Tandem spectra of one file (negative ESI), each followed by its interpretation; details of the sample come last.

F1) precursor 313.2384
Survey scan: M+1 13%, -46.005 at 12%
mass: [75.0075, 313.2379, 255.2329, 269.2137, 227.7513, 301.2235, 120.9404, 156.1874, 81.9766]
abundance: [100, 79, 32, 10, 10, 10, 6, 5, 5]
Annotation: Ion formula probably C18H33O4-. Elutes at 225 s. Collision energy 25.

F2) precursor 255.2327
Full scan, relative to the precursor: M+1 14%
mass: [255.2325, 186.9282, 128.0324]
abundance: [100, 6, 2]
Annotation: Likely inorganic or metal-containing ion. This scan alone may not settle the call. Elutes at 218 s. Collision energy 25.

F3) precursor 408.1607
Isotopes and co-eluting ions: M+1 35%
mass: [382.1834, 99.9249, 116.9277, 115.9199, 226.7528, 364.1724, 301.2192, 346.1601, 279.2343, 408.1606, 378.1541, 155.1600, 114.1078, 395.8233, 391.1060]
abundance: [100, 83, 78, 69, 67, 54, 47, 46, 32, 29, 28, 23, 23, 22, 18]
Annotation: Probably not a sample metabolite as such: iron adduct ion, FeC17H35NO4Cl-. Elutes at 213 s. Collision energy 25.

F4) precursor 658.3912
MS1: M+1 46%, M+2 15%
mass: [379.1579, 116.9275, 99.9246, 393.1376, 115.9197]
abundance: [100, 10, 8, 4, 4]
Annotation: Formula candidates: C44H52NO4- 0.71. Top candidate: [M-H]- of C44H53NO4. Elutes at 210 s. Collision energy 25.

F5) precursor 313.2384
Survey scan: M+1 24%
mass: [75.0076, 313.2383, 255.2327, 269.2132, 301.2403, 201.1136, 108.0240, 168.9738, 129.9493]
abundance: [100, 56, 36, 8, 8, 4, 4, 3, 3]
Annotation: Likely formula C18H34O4 ([M-H]-, ion C18H33O4-). Elutes at 210 s. Collision energy 25.

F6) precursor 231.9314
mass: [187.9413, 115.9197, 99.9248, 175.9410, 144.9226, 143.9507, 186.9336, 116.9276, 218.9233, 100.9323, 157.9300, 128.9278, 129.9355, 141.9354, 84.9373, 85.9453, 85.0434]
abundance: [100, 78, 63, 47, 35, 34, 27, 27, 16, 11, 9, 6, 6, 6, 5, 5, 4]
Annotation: Likely inorganic or metal-containing ion. Elutes at 219 s. Collision energy 25.

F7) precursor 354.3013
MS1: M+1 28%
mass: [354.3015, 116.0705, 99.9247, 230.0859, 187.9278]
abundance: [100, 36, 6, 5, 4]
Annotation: Composition C21H40NO3-; not identified further. This scan alone may not settle the call. Elutes at 209 s. Collision energy 25.

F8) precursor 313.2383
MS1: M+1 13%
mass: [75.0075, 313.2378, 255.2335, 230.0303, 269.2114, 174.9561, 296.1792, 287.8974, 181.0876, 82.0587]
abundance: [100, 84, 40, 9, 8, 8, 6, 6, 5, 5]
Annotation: Likely formula C18H34O4 ([M-H]-, ion C18H33O4-). Elutes at 217 s. Collision energy 25.

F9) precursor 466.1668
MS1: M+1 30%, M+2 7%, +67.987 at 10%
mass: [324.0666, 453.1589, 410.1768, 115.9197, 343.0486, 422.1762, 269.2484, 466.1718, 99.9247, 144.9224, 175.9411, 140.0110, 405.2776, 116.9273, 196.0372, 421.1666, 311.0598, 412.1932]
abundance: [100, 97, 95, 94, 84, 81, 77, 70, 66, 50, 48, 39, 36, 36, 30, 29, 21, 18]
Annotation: Mass differences fit CO2 to 422.1762. Elutes at 204 s. Collision energy 25.

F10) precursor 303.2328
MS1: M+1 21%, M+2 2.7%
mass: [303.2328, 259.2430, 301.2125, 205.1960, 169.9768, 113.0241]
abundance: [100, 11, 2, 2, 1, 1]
ann: ["C20H31O2- precursor", "C19H31- loss of CO2", null, "C15H25- loss of C5H6O2", null, null]
Annotation: Likely formula C20H32O2 ([M-H]-, ion C20H31O2-). Likely class: Fatty Acyls. Elutes at 225 s. Collision energy 25.

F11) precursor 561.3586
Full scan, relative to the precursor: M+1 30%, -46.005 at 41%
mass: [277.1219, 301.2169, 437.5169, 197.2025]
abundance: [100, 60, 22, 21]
ann: ["C11H21N2O4S-", "C20H29O2-", null, "C12H25N2-"]
Annotation: Ion formula probably C28H53N2O7S-. This scan alone may not settle the call. Elutes at 216 s. Collision energy 25.

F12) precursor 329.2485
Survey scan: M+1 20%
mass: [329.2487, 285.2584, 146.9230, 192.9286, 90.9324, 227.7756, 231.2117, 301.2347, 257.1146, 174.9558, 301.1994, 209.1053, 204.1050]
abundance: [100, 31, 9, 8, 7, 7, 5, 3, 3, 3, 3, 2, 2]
ann: ["C22H33O2- precursor", "C21H33- loss of CO2", null, null, null, null, "C17H27- loss of C5H6O2", null, null, null, null, null, null]
Annotation: Ion formula probably C22H33O2-. This scan alone may not settle the call. Elutes at 222 s. Collision energy 25.

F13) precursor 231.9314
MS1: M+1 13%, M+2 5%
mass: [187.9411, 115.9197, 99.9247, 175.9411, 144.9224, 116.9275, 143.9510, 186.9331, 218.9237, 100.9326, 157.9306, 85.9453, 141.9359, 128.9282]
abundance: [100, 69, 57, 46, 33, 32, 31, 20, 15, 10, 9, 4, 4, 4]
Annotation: Likely inorganic or metal-containing ion. Elutes at 213 s. Collision energy 25.

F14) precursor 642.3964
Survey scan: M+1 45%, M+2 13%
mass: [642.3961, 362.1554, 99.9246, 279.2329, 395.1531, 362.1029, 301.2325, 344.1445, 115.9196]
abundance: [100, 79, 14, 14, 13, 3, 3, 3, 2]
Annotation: Formula candidates: C44H52NO3- 0.45. Elutes at 211 s. Collision energy 25.

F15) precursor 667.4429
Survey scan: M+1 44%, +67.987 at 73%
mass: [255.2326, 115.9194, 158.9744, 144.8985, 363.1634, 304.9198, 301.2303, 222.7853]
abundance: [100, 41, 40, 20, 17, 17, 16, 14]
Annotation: Ion formula probably C37H63O10-. Elutes at 223 s. Collision energy 25.

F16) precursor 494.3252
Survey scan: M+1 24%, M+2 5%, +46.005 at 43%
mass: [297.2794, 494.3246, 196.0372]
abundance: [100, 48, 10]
ann: ["C19H37O2- loss of C5H12NO5P", "C24H49NO7P- precursor", "C5H11NO5P-"]
Annotation: Probably LPE 19:0, C24H50NO7P, as [M-H]-. Elutes at 214 s. Collision energy 25.

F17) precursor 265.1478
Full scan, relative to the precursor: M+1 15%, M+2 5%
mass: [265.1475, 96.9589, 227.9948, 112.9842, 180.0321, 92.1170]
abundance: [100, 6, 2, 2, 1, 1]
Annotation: Composition C12H25O4S-; not identified further. This scan alone may not settle the call. Elutes at 214 s. Collision energy 25.

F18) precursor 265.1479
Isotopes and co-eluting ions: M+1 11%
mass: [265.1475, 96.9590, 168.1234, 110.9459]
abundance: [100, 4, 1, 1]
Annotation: Ion formula probably C12H25O4S-. Elutes at 221 s. Collision energy 25.

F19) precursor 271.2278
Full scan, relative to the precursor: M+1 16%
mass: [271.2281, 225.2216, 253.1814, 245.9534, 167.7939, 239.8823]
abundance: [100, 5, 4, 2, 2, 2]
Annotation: Composition C16H31O3-; not identified further. Elutes at 218 s. Collision energy 25.

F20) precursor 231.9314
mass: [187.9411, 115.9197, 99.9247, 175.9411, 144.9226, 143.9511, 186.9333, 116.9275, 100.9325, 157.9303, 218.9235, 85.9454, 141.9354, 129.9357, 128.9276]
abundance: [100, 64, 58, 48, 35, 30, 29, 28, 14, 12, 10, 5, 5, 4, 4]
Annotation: Likely inorganic or metal-containing ion. Elutes at 206 s. Collision energy 25.

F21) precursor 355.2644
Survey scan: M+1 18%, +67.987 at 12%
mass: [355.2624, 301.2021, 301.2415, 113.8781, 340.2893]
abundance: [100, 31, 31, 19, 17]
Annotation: Ion formula probably C24H35O2-. This scan alone may not settle the call. Elutes at 223 s. Collision energy 25.

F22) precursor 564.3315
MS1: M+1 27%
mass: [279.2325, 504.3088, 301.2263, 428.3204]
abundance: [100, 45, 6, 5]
ann: ["C18H31O2-", "C25H47NO7P- loss of C2H4O2", null, null]
Annotation: Likely formula C26H50NO7P ([M+HCOO]-, ion C27H51NO9P-). Elutes at 222 s. Collision energy 25.

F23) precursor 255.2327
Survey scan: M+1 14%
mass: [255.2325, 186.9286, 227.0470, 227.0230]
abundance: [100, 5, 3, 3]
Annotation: Likely inorganic or metal-containing ion. This scan alone may not settle the call. Elutes at 211 s. Collision energy 25.

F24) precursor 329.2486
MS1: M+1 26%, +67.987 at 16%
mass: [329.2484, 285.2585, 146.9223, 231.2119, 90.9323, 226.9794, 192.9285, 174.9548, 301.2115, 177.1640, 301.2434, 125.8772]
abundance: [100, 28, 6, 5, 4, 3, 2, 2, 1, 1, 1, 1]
ann: ["C22H33O2- precursor", "C21H33- loss of CO2", null, "C17H27- loss of C5H6O2", null, null, null, null, null, "C13H21- loss of C9H12O2", null, null]
Annotation: Probably FA 22:5, C22H34O2, as [M-H]-. Elutes at 208 s. Collision energy 25.

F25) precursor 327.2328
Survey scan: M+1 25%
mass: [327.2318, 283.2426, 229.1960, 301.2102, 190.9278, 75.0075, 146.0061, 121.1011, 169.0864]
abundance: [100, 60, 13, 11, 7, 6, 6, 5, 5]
ann: ["C22H31O2- precursor", "C21H31- loss of CO2", "C17H25- loss of C5H6O2", null, null, null, null, null, null]
Annotation: Tentatively the lipid FA 22:6 (C22H32O2, [M-H]-). This scan alone may not settle the call. Elutes at 224 s. Collision energy 25.

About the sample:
Sample origin: Mus musculus
Mass spectrometer: Thermo Q Exactive Plus Orbitrap
Material: liver
Genotype: wild type
Treatment: 24 h fasting then N-acetylcysteine
Time: 3 h NAC
Method: negative mode, reversed phase C18
Sample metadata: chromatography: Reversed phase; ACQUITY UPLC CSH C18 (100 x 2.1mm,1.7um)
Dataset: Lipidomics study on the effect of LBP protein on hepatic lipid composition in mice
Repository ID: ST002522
